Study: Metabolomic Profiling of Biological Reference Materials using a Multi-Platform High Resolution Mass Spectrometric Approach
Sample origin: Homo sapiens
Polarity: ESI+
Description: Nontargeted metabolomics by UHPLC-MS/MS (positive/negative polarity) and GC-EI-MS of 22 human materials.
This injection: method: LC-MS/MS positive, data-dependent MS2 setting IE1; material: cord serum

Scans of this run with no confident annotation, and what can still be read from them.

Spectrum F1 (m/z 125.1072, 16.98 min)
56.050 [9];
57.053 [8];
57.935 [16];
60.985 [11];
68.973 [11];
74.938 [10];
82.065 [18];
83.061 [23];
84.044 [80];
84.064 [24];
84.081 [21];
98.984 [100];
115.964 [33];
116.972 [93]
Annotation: Best ion formula, uncertain: C7H13N2+.

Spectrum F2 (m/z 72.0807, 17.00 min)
55.055 [23] [C4H7+ (loss of NH3)];
56.239 [2];
57.058 [6];
66.556 [2];
72.081 [100] [precursor]
Annotation: Composition C4H10N+; not identified further. (p = 1.00)

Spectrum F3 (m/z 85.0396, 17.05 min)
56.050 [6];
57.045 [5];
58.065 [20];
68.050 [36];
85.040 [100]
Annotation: Ion C3H5N2O+, likely [M+H]+ of C3H4N2O; structure open.

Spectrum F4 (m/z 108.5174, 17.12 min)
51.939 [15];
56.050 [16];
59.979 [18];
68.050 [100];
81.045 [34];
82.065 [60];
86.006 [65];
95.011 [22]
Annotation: No confident match or formula.

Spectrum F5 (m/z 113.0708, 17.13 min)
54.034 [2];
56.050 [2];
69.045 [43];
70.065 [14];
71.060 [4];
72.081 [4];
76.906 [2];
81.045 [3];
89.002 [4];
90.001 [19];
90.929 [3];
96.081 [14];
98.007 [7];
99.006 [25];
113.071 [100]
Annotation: Ion C5H9N2O+, likely [M+H]+ of C5H8N2O; structure open.

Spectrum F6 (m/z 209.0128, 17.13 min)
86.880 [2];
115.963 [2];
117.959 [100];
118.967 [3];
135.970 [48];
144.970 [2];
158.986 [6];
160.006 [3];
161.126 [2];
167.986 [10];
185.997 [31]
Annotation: Reads as inorganic or metal-containing ion. (p = 0.80)

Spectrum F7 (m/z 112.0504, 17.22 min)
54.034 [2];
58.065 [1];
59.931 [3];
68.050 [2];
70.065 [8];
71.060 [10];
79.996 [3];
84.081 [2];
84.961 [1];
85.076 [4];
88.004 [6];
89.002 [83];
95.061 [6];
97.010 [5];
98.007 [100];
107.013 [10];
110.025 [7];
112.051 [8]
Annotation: Best ion formula, uncertain: C4H6N3O+. The call may need more than this one scan. Some main peaks are unassigned, so the spectrum may be mixed.

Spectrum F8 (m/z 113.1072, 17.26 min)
69.045 [100] [C3H5N2+ (loss of C3H8)];
70.029 [4];
70.065 [11] [C4H8N+ (loss of C2H5N)];
72.081 [5] [C4H10N+ (loss of C2H3N)];
80.996 [4];
90.001 [43];
96.081 [5] [C6H10N+ (loss of NH3)];
98.007 [7];
99.006 [61];
108.011 [9];
113.107 [17] [precursor]
Annotation: Ion C6H13N2+, likely [M+H]+ of C6H12N2; structure open. (p = 0.89)
